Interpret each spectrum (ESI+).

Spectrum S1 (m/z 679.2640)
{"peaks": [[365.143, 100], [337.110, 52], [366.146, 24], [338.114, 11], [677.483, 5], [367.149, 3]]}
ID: Ranked ion formulas (unconfirmed): C33H43O15+ (score 0.23, explains 93%). RT = 8.2 min

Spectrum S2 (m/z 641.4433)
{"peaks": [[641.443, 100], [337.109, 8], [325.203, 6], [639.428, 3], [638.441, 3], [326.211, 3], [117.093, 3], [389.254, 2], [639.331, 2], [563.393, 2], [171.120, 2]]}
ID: Mass differences fit C6H6 to 563.393. Fragments with one fitting formula: 117.093 C6H13O2+. Ranked ion formulas (unconfirmed): C39H61O7+ (score 0.23, explains 75%). RT = 8.6 min

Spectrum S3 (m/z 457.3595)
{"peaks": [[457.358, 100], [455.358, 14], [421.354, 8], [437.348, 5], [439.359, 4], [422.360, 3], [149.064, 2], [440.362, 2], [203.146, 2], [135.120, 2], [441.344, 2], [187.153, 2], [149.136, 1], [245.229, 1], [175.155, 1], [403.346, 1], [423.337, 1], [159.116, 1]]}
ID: Best ion formula, uncertain: C30H47O3+. The selected precursor is its M+2 isotope peak. RT = 8.2 min

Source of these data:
Organism: Homo sapiens
Instrument: maXis
Preparation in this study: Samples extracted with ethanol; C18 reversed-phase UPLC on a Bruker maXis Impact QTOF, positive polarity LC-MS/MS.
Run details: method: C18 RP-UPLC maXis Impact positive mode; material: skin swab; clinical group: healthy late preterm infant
